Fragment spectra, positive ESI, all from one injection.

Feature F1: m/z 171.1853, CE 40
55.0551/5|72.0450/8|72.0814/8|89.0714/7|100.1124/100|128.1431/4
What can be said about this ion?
C10H23N2+; most likely C10H22N2 as [M+H]+. No structure assigned. Elutes at 10.8 min.
Peak formulas, by exact mass: 128.1431: C8H18N+ | 100.1124: C6H14N+ | 72.0814: C4H10N+ | 55.0551: C4H7+

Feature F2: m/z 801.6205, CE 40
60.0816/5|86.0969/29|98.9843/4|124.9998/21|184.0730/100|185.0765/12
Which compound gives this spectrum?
Best ion formula, uncertain: C45H87NO8P+. Elutes at 10.6 min.

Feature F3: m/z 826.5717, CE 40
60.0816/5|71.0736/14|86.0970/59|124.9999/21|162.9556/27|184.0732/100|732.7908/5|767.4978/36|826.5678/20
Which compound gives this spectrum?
Probably PC 36:1, C44H86NO8P, as [M+K]+. Another ion of the same compound would help confirm this. Elutes at 11.6 min.
Peak formulas, by exact mass: 826.5678: C44H86KNO8P+ precursor | 767.4978: C41H77KO8P+ | 162.9556: C2H5KO4P+ | 86.0970: C5H12N+ | 60.0816: C3H10N+

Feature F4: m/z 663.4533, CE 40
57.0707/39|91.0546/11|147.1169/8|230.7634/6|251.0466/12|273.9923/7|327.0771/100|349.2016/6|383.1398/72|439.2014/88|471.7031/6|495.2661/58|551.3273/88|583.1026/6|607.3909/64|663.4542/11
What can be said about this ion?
Mass differences fit C4H8 to 607.3909. Fragments with one fitting formula: 147.1169 C11H15+, 91.0546 C7H7+, 57.0707 C4H9+. Formula: undetermined. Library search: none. Elutes at 11.5 min.

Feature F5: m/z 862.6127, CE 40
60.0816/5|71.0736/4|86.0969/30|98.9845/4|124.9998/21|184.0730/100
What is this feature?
Fragments with one fitting formula: 86.0969 C5H12N+, 60.0816 C3H10N+. Formula: undetermined. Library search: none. Elutes at 11.4 min.

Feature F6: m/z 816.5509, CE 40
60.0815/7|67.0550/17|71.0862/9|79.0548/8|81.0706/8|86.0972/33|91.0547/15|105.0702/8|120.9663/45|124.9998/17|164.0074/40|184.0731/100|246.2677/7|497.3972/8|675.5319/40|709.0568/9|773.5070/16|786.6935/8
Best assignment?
Best ion formula, uncertain: C45H80NNaO8P+. Elutes at 11.1 min.
Peak formulas, by exact mass: 773.5070: C43H75NaO8P+ | 105.0702: C8H9+ | 91.0547: C7H7+ | 86.0972: C5H12N+ | 81.0706: C6H9+ | 79.0548: C6H7+ | 71.0862: C5H11+ | 67.0550: C5H7+ | 60.0815: C3H10N+

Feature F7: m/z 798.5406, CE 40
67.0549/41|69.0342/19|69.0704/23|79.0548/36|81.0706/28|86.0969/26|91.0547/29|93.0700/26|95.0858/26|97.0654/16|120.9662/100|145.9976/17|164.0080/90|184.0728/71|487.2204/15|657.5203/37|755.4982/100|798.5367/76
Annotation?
Fragments with one fitting formula: 97.0654 C6H9O+, 95.0858 C7H11+, 93.0700 C7H9+, 91.0547 C7H7+, 86.0969 C5H12N+, 81.0706 C6H9+, 79.0548 C6H7+, 69.0704 C5H9+, 69.0342 C4H5O+, 67.0549 C5H7+. Formula: undetermined. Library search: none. Elutes at 10.7 min.

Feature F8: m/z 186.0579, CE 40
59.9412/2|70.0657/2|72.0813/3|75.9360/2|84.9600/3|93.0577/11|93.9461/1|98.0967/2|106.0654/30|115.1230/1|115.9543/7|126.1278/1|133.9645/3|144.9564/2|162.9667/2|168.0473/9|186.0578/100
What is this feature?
Best ion formula, uncertain: C8H12NO2S+. The call may need more than this one scan. Elutes at 10.7 min.
Peak formulas, by exact mass: 186.0578: C8H12NO2S+ precursor | 168.0473: C8H10NOS+ | 106.0654: C7H8N+ | 98.0967: C6H12N+ | 93.0577: C6H7N+• | 72.0813: C4H10N+ | 70.0657: C4H8N+

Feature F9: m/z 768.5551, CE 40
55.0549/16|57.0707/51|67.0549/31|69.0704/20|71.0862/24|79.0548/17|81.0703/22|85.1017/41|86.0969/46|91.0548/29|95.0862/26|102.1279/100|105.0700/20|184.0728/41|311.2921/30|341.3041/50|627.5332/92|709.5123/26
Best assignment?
Best ion formula, uncertain: C43H79NO8P+. The spectrum may be mixed. Elutes at 10.8 min.
Peak formulas, by exact mass: 627.5332: C41H71O4+ | 341.3041: C21H41O3+ | 184.0728: C5H15NO4P+ | 105.0700: C8H9+ | 102.1279: C6H16N+ | 95.0862: C7H11+ | 91.0548: C7H7+ | 86.0969: C5H12N+ | 85.1017: C6H13+ | 81.0703: C6H9+ | 79.0548: C6H7+ | 71.0862: C5H11+ | 69.0704: C5H9+ | 67.0549: C5H7+ | 57.0707: C4H9+ | 55.0549: C4H7+

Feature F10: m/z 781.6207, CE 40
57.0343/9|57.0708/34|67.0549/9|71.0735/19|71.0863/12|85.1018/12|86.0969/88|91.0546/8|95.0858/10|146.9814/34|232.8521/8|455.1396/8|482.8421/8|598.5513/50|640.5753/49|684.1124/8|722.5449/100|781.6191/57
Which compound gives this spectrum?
A weak lead: SM 38:1;O2, C43H87N2O6P, [M+Na]+. Elutes at 11.6 min.
Peak formulas, by exact mass: 781.6191: C43H87N2NaO6P+ precursor | 722.5449: C40H78NNaO6P+ | 640.5753: C37H80NNaO3P+ | 95.0858: C7H11+ | 91.0546: C7H7+ | 86.0969: C5H12N+ | 85.1018: C6H13+ | 71.0863: C5H11+ | 67.0549: C5H7+ | 57.0708: C4H9+ | 57.0343: C3H5O+

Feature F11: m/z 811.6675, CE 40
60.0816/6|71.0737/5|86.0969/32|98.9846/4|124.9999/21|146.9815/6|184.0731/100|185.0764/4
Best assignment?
Probably SM 42:3;O2, C47H91N2O6P, as [M+H]+. The spectrum may be mixed. Elutes at 11.5 min.
Peak formulas, by exact mass: 184.0731: C5H15NO4P+ | 124.9999: C2H6O4P+ | 98.9846: H4O4P+ | 86.0969: C5H12N+ | 60.0816: C3H10N+

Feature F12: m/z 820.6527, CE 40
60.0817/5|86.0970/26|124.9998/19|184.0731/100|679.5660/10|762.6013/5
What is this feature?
Fragments with one fitting formula: 86.0970 C5H12N+, 60.0817 C3H10N+. Formula: undetermined. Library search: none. Elutes at 11.6 min.

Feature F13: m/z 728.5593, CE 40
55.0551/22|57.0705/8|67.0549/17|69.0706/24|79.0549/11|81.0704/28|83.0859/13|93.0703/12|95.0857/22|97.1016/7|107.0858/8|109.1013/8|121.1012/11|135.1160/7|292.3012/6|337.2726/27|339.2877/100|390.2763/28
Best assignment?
Composition C41H79NO7P+; not identified further. Elutes at 11.2 min.
Peak formulas, by exact mass: 390.2763: C20H41NO4P+ | 292.3012: C20H38N+ | 121.1012: C9H13+ | 109.1013: C8H13+ | 107.0858: C8H11+ | 97.1016: C7H13+ | 95.0857: C7H11+ | 93.0703: C7H9+ | 83.0859: C6H11+ | 81.0704: C6H9+ | 79.0549: C6H7+ | 69.0706: C5H9+ | 67.0549: C5H7+ | 57.0705: C4H9+ | 55.0551: C4H7+

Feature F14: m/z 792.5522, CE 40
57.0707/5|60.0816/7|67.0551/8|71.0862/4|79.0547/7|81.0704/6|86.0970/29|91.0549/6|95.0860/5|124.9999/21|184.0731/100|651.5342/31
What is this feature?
Best ion formula, uncertain: C45H79NO8P+. Elutes at 11.3 min.
Peak formulas, by exact mass: 184.0731: C5H15NO4P+ | 124.9999: C2H6O4P+ | 95.0860: C7H11+ | 91.0549: C7H7+ | 86.0970: C5H12N+ | 81.0704: C6H9+ | 79.0547: C6H7+ | 71.0862: C5H11+ | 67.0551: C5H7+ | 60.0816: C3H10N+ | 57.0707: C4H9+

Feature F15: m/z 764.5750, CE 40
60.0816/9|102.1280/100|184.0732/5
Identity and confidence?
Fragments with one fitting formula: 102.1280 C6H16N+, 60.0816 C3H10N+. Formula: undetermined. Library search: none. Elutes at 10.6 min.

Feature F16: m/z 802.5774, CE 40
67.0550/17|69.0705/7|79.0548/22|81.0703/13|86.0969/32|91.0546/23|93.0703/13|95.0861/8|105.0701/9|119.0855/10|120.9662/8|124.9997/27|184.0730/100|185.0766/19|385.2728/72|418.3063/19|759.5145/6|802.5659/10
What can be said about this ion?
Composition C47H81NO7P+; not identified further. This scan alone may not settle the call. Elutes at 10.8 min.
Peak formulas, by exact mass: 184.0730: C5H15NO4P+ | 124.9997: C2H6O4P+ | 119.0855: C9H11+ | 105.0701: C8H9+ | 95.0861: C7H11+ | 93.0703: C7H9+ | 91.0546: C7H7+ | 86.0969: C5H12N+ | 81.0703: C6H9+ | 79.0548: C6H7+ | 69.0705: C5H9+ | 67.0550: C5H7+

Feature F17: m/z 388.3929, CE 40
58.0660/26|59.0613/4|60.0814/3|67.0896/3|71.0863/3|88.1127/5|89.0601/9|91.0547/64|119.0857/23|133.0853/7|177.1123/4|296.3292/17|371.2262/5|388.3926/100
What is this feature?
Likely N-Benzyldimethylstearyl ammonium, CCCCCCCCCCCCCCCCCC[N+](C)(C)Cc1ccccc1 or a close isomer (C27H50N, [M]+). Elutes at 11.5 min.
Peak formulas, by exact mass: 388.3926: C27H50N+ precursor | 119.0857: C9H11+ | 91.0547: C7H7+ | 88.1127: C5H14N+ | 71.0863: C5H11+ | 60.0814: C3H10N+ | 58.0660: C3H8N+
Structure candidates for C27H50N [M]+, most likely first: 0.80 N-Benzyldimethylstearyl ammonium, CCCCCCCCCCCCCCCCCC[N+](C)(C)Cc1ccccc1 | 0.12 hexadecyl-dimethyl-(1-phenylpropan-2-yl)azanium, CCCCCCCCCCCCCCCC[N+](C)(C)C(C)Cc1ccccc1 | 0.08 not listed

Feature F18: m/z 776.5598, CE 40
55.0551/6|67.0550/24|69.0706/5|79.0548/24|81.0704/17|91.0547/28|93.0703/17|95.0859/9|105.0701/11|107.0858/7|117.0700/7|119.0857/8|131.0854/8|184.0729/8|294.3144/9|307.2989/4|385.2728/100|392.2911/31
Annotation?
Best ion formula, uncertain: C45H79NO7P+. Elutes at 10.9 min.
Peak formulas, by exact mass: 392.2911: C20H43NO4P+ | 307.2989: C21H39O+ | 184.0729: C5H15NO4P+ | 131.0854: C10H11+ | 119.0857: C9H11+ | 117.0700: C9H9+ | 107.0858: C8H11+ | 105.0701: C8H9+ | 95.0859: C7H11+ | 93.0703: C7H9+ | 91.0547: C7H7+ | 81.0704: C6H9+ | 79.0548: C6H7+ | 69.0706: C5H9+ | 67.0550: C5H7+ | 55.0551: C4H7+

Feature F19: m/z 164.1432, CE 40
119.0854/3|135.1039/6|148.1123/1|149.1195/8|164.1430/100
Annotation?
C11H18N+; most likely C11H17N as [M+H]+. No structure assigned. Elutes at 11.5 min.
Peak formulas, by exact mass: 164.1430: C11H18N+ precursor | 149.1195: C10H15N+• | 148.1123: C10H14N+ | 135.1039: C9H13N+• | 119.0854: C9H11+
Structure candidates for C11H17N [M+H]+, most likely first: 0.06 3,3-dimethyl-5,6,7,8-tetrahydro-2H-quinoline, CC1(C)C=C2CCCCC2=NC1 | 0.06 5-ethenyl-6-ethyl-N-methylcyclohexa-1,5-dien-1-amine, C=CC1=C(CC)C(NC)=CCC1 | 0.05 7-ethyl-N,N-dimethylcyclohepta-1,4,6-trien-1-amine, CCC1=CC=CCC=C1N(C)C | 0.04 2,4,6-triethylpyridine, CCc1cc(CC)nc(CC)c1 | 0.79 not listed

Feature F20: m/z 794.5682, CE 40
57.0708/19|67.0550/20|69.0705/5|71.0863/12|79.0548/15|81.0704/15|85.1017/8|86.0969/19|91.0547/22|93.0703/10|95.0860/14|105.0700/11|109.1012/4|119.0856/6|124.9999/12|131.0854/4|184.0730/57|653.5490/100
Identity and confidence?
Composition C45H81NO8P+; not identified further. Elutes at 11.2 min.
Peak formulas, by exact mass: 184.0730: C5H15NO4P+ | 131.0854: C10H11+ | 124.9999: C2H6O4P+ | 119.0856: C9H11+ | 109.1012: C8H13+ | 105.0700: C8H9+ | 95.0860: C7H11+ | 93.0703: C7H9+ | 91.0547: C7H7+ | 86.0969: C5H12N+ | 85.1017: C6H13+ | 81.0704: C6H9+ | 79.0548: C6H7+ | 71.0863: C5H11+ | 69.0705: C5H9+ | 67.0550: C5H7+ | 57.0708: C4H9+

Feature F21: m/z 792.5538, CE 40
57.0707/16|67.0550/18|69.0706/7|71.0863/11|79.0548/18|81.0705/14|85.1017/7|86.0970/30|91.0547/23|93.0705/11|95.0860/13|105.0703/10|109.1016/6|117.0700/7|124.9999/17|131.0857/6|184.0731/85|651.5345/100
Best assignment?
Best ion formula, uncertain: C45H79NO8P+. Class: Glycerophospholipids. Elutes at 10.7 min.
Peak formulas, by exact mass: 184.0731: C5H15NO4P+ | 131.0857: C10H11+ | 124.9999: C2H6O4P+ | 117.0700: C9H9+ | 109.1016: C8H13+ | 105.0703: C8H9+ | 95.0860: C7H11+ | 93.0705: C7H9+ | 91.0547: C7H7+ | 86.0970: C5H12N+ | 85.1017: C6H13+ | 81.0705: C6H9+ | 79.0548: C6H7+ | 71.0863: C5H11+ | 69.0706: C5H9+ | 67.0550: C5H7+ | 57.0707: C4H9+

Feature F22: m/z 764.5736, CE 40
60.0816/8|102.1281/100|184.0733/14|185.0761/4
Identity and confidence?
Fragments with one fitting formula: 102.1281 C6H16N+, 60.0816 C3H10N+. Formula: undetermined. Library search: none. Elutes at 11.1 min.

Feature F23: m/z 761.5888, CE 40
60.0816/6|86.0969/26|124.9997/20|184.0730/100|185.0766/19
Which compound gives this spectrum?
Composition C42H83NO8P+; not identified further. What was isolated is the M+1 isotope of that ion. Elutes at 10.9 min.

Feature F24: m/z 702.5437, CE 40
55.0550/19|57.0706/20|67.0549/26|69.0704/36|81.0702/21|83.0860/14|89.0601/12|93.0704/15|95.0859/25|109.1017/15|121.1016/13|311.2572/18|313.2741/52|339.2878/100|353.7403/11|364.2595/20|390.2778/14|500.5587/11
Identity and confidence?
Composition C39H77NO7P+; not identified further. Elutes at 11.3 min.
Peak formulas, by exact mass: 390.2778: C20H41NO4P+ | 313.2741: C19H37O3+ | 311.2572: C19H35O3+ | 121.1016: C9H13+ | 109.1017: C8H13+ | 95.0859: C7H11+ | 93.0704: C7H9+ | 83.0860: C6H11+ | 81.0702: C6H9+ | 69.0704: C5H9+ | 67.0549: C5H7+ | 57.0706: C4H9+ | 55.0550: C4H7+

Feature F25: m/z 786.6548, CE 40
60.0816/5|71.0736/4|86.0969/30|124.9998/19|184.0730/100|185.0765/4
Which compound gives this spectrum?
Probably SM 40:2;O2, C45H89N2O6P, as [M+H]+. What was isolated is the M+1 isotope of that ion. The spectrum may be mixed. Elutes at 11.4 min.

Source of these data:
Species: Mus musculus
Mass spectrometer: Thermo Q Exactive Plus Orbitrap
Sample metadata: time: 3 days post-surgery; genotype: Fgf21 floxed control (wild type); treatment: sham surgery (control); material: heart; method: positive ion mode, reversed phase C18; chromatography: Reversed phase; ACQUITY UPLC CSH C18 (100 x 2.1mm,1.7um)
Project: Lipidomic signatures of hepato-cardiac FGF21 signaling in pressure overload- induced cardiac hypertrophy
